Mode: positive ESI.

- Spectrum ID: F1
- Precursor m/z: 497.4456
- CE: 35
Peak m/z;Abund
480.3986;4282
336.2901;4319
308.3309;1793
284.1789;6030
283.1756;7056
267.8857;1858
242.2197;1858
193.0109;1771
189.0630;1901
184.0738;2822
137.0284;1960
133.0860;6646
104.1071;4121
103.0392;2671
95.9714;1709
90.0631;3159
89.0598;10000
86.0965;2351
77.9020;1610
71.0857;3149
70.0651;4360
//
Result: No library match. No confident formula. Low-mass fragments fit 104.1071 C5H14NO+, 103.0392 C4H7O3+, 89.0598 C4H9O2+, 71.0857 C5H11+, 70.0651 C4H8N+. Commonly read as 104.1071 (choline), 89.0598 (polyethylene glycol unit), 70.0651 (proline immonium), though other structures fit. tR 2.9 min.

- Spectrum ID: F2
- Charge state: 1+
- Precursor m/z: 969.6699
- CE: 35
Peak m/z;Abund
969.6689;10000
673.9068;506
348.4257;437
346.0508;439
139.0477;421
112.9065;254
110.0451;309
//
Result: The ion is C48H98NaO17+. Another ion of the same compound would help confirm this. tR 2.8 min.

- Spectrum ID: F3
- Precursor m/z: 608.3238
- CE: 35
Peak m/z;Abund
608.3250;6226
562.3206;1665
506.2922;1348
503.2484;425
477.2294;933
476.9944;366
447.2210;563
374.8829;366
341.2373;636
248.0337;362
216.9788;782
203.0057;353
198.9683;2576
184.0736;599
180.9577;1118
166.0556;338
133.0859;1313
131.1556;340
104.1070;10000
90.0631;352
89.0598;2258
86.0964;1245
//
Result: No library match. No confident formula. Low-mass fragments fit 104.1070 C5H14NO+, 89.0598 C4H9O2+, 86.0964 C5H12N+. Commonly read as 104.1070 (choline), 89.0598 (polyethylene glycol unit), though other structures fit. The spectrum may be mixed. tR 2.8 min.

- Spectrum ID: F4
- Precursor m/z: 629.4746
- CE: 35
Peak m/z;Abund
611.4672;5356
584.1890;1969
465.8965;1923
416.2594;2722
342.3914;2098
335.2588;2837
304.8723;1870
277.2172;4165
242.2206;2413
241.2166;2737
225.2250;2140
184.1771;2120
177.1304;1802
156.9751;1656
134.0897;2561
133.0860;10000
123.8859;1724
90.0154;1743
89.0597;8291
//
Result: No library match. No confident formula. Low-mass fragments fit 89.0597 C4H9O2+. Commonly read as 89.0597 (polyethylene glycol unit), though other structures fit. The spectrum may be mixed. tR 2.8 min.

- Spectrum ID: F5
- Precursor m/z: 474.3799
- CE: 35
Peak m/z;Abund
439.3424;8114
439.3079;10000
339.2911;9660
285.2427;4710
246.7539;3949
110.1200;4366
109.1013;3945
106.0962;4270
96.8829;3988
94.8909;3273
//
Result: Best ion formula, uncertain: C26H52NO6+. A better scan would help confirm this. tR 2.9 min.

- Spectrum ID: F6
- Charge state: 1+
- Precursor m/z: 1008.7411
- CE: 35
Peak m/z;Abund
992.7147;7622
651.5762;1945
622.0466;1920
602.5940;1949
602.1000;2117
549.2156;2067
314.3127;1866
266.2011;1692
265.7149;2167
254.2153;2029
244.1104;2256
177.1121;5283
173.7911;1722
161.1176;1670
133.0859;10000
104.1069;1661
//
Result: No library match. No confident formula. Low-mass fragments fit 161.1176 C8H17O3+, 104.1069 C5H14NO+. Commonly read as 104.1069 (choline), though other structures fit. tR 2.8 min.

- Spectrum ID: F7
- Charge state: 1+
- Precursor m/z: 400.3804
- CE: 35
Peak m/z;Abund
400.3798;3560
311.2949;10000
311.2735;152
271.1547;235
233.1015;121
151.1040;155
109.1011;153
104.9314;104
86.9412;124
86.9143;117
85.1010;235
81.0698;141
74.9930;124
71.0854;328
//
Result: [M]+ of C24H50NO3; a weak lead is 2-hydroxyethyl-dimethyl-(2-octadecanoyloxyethyl)azanium, CCCCCCCCCCCCCCCCCC(=O)OCC[N+](C)(C)CCO or something close to it. Estimated probability 0.51. tR 2.9 min.
Structure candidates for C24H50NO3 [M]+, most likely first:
- 2-hydroxyethyl-dimethyl-(2-octadecanoyloxyethyl)azanium, CCCCCCCCCCCCCCCCCC(=O)OCC[N+](C)(C)CCO 0.41
- none of these 0.59

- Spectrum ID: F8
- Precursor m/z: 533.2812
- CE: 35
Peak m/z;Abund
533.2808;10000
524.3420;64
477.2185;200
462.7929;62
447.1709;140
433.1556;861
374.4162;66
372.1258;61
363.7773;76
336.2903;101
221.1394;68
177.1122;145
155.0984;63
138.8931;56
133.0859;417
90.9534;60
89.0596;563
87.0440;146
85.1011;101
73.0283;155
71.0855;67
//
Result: C35H37N2O3+; most likely C35H36N2O3 as [M+H]+. No structure assigned. Class: Benzopyrans. A better scan would help confirm this. Estimated probability 0.81. The spectrum may be mixed. tR 2.8 min.
Structure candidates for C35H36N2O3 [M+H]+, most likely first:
- 2-Anilino-3-methyl-6-(dibutylamino)fluoran, CCCCN(CCCC)c1ccc2c(c1)Oc1cc(C)c(Nc3ccccc3)cc1C21OC(=O)c2ccccc21 0.22
- CCCCCCN(CC)c1ccc2c(c1)Oc1cc(C)c(Nc3ccccc3)cc1C21OC(=O)c2ccccc21 0.08
- CCCCN(CCCC)c1ccc2c(c1)Oc1cc(Nc3ccccc3)c(C)cc1C21OC(=O)c2ccccc21 0.03
- CCCCN(CCCC)c1ccc2c(c1)C1(OC(=O)c3ccccc31)c1cc(Nc3ccccc3)c(C)cc1O2 0.03
- none of these 0.64

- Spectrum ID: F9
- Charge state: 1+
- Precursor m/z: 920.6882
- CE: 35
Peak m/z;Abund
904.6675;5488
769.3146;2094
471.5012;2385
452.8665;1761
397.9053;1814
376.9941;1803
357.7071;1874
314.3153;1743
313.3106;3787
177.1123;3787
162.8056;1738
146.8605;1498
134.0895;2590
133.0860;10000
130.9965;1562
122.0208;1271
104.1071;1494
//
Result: The ion is C46H98NO16+. A better scan would help confirm this. tR 2.8 min.

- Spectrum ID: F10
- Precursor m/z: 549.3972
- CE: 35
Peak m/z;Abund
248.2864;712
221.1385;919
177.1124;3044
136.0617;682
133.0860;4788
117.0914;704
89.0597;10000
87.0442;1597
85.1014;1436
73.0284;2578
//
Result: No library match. No confident formula. Low-mass fragments fit 117.0914 C6H13O2+, 89.0597 C4H9O2+, 87.0442 C4H7O2+, 85.1014 C6H13+, 73.0284 C3H5O2+. Commonly read as 89.0597 (polyethylene glycol unit), though other structures fit. The spectrum may be mixed. tR 2.8 min.

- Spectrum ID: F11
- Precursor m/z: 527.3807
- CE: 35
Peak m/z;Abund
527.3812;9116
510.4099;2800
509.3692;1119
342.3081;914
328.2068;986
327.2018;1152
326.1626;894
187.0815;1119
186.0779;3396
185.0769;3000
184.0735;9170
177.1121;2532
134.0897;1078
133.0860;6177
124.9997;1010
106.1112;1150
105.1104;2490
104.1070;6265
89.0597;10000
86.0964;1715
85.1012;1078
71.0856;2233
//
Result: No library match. No confident formula. Low-mass fragments fit 104.1070 C5H14NO+, 89.0597 C4H9O2+, 86.0964 C5H12N+, 85.1012 C6H13+, 71.0856 C5H11+. Commonly read as 104.1070 (choline), 89.0597 (polyethylene glycol unit), though other structures fit. The spectrum may be mixed. tR 2.8 min.

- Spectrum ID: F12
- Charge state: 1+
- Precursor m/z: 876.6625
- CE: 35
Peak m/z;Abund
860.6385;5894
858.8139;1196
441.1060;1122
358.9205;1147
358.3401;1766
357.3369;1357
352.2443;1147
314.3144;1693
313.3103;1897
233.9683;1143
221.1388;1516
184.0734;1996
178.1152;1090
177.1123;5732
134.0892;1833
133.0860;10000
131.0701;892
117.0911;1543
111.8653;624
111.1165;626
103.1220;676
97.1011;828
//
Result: [M+NH4]+ of C44H90O15; a weak lead is CCCCCCCCCCCCCCCCOCCOCCOCCOCCOCCOCCOCCOCCOCCOCCOCCOCCOCCOCCO or something close to it. Estimated probability 0.54. tR 2.9 min.
Structure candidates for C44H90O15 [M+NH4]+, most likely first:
- CCCCCCCCCCCCCCCCOCCOCCOCCOCCOCCOCCOCCOCCOCCOCCOCCOCCOCCOCCO 0.54
- none of these 0.46

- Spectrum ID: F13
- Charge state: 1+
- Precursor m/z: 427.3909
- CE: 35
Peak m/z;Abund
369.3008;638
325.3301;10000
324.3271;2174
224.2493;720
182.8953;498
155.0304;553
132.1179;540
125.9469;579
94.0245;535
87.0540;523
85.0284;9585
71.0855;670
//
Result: C25H51N2O3+; most likely C25H50N2O3 as [M+H]+. No structure assigned. A better scan would help confirm this. Estimated probability 0.72. tR 2.8 min.
Structure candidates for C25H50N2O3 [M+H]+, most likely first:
- carboxymethyl-dimethyl-[3-(octadecanoylamino)propyl]azanium, CCCCCCCCCCCCCCCCCC(=O)NCCC[N+](C)(C)CC(=O)[O-] 0.14
- none of these 0.86

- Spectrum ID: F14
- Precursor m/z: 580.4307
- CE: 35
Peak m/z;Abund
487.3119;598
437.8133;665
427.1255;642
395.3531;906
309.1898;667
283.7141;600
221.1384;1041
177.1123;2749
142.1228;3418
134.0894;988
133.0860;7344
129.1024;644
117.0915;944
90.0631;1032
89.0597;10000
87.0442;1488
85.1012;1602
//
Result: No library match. No confident formula. Low-mass fragments fit 142.1228 C8H16NO+, 117.0915 C6H13O2+, 89.0597 C4H9O2+, 87.0442 C4H7O2+, 85.1012 C6H13+. Commonly read as 89.0597 (polyethylene glycol unit), though other structures fit. The spectrum may be mixed. tR 2.8 min.

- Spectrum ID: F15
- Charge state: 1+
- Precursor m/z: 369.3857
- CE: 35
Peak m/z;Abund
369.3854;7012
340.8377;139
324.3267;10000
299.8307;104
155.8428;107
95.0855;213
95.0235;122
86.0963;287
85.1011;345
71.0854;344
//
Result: Likely Stearamidopropyl dimethylamine, CCCCCCCCCCCCCCCCCC(=O)NCCCN(C)C or a close isomer (C23H48N2O, [M+H]+). Class: Fatty Acyls. Estimated probability 0.81. tR 2.9 min.
Structure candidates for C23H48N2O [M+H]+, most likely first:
- Stearamidopropyl dimethylamine, CCCCCCCCCCCCCCCCCC(=O)NCCCN(C)C 0.81
- none of these 0.19

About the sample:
Organism or sample type: Homo sapiens
Mass spectrometer: Obitrap ID-X Tribrid
Sample metadata: material: tibial bone; method: reversed-phase C18, positive ESI, lipidomics; decomposition stage: Fresh; clinical group: deceased body donor; time: 2-10 days (fresh, pre-placement)
Project: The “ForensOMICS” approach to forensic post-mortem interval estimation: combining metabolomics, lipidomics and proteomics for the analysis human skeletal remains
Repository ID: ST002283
